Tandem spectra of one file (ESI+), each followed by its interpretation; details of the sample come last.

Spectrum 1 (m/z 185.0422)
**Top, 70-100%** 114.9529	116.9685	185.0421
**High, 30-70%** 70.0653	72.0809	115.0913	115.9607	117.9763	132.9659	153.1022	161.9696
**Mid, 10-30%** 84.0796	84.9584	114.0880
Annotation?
Not annotated. Elutes at 4.0 min.

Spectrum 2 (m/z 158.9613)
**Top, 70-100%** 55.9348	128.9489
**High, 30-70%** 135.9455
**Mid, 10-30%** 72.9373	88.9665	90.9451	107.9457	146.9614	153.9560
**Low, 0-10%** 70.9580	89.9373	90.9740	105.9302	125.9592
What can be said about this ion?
Reads as inorganic or metal-containing ion. Estimated probability 0.80. Elutes at 4.0 min.

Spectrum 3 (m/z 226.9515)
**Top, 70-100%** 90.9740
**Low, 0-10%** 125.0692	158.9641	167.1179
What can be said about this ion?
Probably not a sample metabolite as such: salt cluster ion, C3HO4F3Na3+. Estimated probability 0.97. Elutes at 4.0 min.

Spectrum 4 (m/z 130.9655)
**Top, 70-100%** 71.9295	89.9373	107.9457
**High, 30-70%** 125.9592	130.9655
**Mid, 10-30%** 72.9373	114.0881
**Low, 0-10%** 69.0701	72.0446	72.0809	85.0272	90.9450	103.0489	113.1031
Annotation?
Reads as inorganic or metal-containing ion. Estimated probability 0.80. Elutes at 4.1 min.

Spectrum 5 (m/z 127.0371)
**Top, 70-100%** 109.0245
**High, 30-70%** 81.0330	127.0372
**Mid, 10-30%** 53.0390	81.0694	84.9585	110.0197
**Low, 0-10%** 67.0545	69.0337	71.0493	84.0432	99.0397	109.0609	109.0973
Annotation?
By mass alone: 81.0330 C5H5O+. Elutes at 4.1 min.

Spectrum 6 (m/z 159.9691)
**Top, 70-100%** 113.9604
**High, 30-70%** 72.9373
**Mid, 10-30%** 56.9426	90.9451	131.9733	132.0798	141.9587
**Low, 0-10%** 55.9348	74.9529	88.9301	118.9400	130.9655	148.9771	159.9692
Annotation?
Reads as inorganic or metal-containing ion. Estimated probability 0.80. Elutes at 4.1 min.

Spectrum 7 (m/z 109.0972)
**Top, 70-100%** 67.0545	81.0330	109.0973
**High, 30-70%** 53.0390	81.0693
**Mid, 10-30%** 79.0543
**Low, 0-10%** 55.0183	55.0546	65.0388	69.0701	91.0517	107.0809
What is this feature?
No confident match or formula. Elutes at 4.2 min.

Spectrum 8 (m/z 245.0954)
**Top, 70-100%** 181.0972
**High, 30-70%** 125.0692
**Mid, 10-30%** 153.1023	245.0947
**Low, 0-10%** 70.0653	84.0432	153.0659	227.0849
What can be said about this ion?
Ion formula C10H17N2O3S+; adduct and structure open. This scan alone may not settle the call. Elutes at 4.2 min.

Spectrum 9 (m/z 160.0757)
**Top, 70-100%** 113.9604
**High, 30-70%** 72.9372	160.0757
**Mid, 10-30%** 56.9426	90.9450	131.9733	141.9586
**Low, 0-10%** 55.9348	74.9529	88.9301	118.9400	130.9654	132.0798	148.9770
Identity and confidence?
Tentative composition C10H10NO+. This spectrum alone may not be enough to confirm it. Much of the strong signal is not assigned to this ion. Elutes at 4.2 min.

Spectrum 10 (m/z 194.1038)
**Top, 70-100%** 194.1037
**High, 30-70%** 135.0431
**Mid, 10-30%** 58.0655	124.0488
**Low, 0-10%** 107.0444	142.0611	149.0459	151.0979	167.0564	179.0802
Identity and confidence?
Tentative composition C8H12N5O+. This spectrum alone may not be enough to confirm it. Elutes at 4.3 min.

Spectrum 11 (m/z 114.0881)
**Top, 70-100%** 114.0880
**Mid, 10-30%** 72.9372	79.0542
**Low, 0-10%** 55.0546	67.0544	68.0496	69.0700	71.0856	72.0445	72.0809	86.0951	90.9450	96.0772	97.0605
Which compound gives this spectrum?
Mass differences fit NH3 to 97.0605, H2O to 96.0772. Elutes at 4.3 min.

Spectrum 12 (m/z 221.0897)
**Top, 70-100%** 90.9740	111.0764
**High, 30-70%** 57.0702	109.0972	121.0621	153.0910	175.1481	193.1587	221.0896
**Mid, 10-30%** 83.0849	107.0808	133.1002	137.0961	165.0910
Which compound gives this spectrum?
Tentative composition C9H14N2NaO3+. Another ion of the same compound would help confirm this. Estimated probability 0.80. Elutes at 4.3 min.
Peaks:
  221.0896: precursor
  137.0961: C9H13O+ loss of HN2NaO2
  121.0621: C6H10NaO+
  111.0764: C5H12NaO+
  107.0808: C3H11N2O2+
  83.0849: C6H11+
  57.0702: C4H9+

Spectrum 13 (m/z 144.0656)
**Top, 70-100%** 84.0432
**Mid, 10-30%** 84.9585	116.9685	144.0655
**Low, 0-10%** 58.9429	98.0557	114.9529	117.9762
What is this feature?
Tentative composition C6H10NO3+. This spectrum alone may not be enough to confirm it. Estimated probability 0.84. Elutes at 4.3 min.
Peaks:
  144.0655: precursor
  84.0432: C4H6NO+ loss of C2H4O2
Possible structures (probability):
  Methyl L-pyroglutamate, COC(=O)C1CCC(O)=N1 as [M+H]+ 0.07
  Glutamic acid gamma methyl ester, COC(=O)CCC(N)C(=O)O as [M+H-H2O]+ 0.04
  other 0.89

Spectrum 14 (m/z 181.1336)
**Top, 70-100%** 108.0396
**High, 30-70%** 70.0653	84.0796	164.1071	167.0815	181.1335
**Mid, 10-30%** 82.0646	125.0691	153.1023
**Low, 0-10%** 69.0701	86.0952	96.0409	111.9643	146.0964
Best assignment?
Tentative composition C10H17N2O+. Elutes at 4.4 min.

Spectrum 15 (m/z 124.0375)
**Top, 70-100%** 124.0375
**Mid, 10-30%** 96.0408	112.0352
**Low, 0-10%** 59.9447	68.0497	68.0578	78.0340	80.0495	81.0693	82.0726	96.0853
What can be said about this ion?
Mass differences fit CO to 96.0408. Elutes at 4.5 min.

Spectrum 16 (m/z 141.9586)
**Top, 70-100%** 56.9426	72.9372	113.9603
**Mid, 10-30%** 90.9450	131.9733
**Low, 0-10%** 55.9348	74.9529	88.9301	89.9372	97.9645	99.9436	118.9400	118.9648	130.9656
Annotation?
Reads as inorganic or metal-containing ion. Estimated probability 0.80. Elutes at 4.5 min.

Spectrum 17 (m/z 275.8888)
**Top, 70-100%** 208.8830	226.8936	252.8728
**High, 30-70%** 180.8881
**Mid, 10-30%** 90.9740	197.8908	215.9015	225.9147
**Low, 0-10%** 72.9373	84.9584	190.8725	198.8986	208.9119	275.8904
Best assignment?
Reads as inorganic or metal-containing ion. Estimated probability 0.80. Elutes at 4.5 min.

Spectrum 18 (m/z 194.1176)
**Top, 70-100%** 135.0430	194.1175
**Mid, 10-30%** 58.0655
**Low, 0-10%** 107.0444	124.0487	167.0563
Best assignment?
[M]+ of C11H16NO2; best candidate, uncertain: (4-carboxyphenyl)methyl-trimethylazanium, C[N+](C)(C)Cc1ccc(C(=O)O)cc1. Estimated probability 0.57. Elutes at 4.5 min.
Peaks:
  194.1175: precursor
  135.0430: C8H7O2+ loss of C3H9N
  58.0655: C3H8N+
Possible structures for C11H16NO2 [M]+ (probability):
  (4-carboxyphenyl)methyl-trimethylazanium, C[N+](C)(C)Cc1ccc(C(=O)O)cc1 0.57
  (3-carboxyphenyl)methyl-trimethylazanium, C[N+](C)(C)Cc1cccc(C(=O)O)c1 0.06
  other 0.37

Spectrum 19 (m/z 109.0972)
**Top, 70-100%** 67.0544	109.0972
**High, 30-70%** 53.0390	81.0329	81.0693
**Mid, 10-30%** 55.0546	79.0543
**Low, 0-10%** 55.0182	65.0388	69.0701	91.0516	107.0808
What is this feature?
No confident match or formula. Elutes at 4.6 min.

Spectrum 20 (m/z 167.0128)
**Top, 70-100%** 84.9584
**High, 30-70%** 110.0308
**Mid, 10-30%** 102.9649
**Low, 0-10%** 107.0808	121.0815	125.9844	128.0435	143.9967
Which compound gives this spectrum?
Reads as inorganic or metal-containing ion. This scan alone may not settle the call. Estimated probability 0.78. Elutes at 4.6 min.

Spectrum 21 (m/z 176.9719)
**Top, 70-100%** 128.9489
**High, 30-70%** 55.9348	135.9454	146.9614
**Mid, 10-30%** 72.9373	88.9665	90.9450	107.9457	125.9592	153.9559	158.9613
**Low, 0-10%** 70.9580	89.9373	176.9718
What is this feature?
Reads as inorganic or metal-containing ion. Estimated probability 0.80. Elutes at 4.6 min.

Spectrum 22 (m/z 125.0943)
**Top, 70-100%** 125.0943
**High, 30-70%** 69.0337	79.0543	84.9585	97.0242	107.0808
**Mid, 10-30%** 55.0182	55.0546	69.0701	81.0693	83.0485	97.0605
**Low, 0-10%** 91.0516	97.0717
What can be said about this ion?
By mass alone: 83.0485 C5H7O+, 81.0693 C6H9+. Elutes at 4.6 min.

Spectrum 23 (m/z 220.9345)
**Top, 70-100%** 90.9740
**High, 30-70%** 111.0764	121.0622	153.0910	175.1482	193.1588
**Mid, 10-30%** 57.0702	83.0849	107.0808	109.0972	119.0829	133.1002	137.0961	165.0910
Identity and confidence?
Unassigned. Elutes at 4.6 min.

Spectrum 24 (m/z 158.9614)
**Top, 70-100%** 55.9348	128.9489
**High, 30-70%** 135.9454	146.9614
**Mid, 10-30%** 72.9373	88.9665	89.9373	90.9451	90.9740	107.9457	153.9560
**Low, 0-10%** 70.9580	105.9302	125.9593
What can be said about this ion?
Reads as inorganic or metal-containing ion. Estimated probability 0.80. Elutes at 4.7 min.

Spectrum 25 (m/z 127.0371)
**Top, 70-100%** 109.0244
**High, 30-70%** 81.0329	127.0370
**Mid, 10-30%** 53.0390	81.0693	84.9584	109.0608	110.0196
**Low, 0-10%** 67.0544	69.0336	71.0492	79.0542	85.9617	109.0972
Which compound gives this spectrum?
By mass alone: 81.0329 C5H5O+. Elutes at 4.8 min.

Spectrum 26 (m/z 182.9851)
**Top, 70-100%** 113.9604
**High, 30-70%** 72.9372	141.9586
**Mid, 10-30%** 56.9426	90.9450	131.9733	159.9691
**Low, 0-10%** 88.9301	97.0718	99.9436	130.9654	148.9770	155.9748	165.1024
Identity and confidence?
Reads as inorganic or metal-containing ion. Estimated probability 0.80. Elutes at 4.8 min.

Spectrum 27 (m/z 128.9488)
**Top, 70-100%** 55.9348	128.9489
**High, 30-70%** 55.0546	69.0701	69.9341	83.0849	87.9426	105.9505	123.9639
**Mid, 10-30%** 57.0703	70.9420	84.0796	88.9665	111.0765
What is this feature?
No annotation. Elutes at 4.8 min.

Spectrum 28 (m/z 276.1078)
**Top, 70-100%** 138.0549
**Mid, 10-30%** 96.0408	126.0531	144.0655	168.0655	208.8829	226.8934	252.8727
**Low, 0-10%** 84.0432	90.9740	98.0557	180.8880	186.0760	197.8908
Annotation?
Tentative composition C11H18NO7+. Another ion of the same compound would help confirm this. Estimated probability 0.65. Elutes at 4.8 min.
Peaks:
  144.0655: C6H10NO3+
  138.0549: C7H8NO2+
  84.0432: C4H6NO+

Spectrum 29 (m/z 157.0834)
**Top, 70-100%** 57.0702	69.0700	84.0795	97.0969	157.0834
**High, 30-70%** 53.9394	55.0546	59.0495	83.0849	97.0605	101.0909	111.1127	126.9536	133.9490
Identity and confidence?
Mass differences fit C2H4O2 to 97.0605. By mass alone: 83.0849 C6H11+. Elutes at 4.8 min.

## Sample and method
Sample origin: Caenorhabditis elegans
Mass spectrometer: Q Exactive HF
Preparation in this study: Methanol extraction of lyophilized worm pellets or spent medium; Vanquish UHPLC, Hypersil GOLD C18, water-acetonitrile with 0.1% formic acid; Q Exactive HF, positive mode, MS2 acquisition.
Method: positive ion mode
Material: worm body (endo-metabolome)
Genotype: cest-33 mutant
Project: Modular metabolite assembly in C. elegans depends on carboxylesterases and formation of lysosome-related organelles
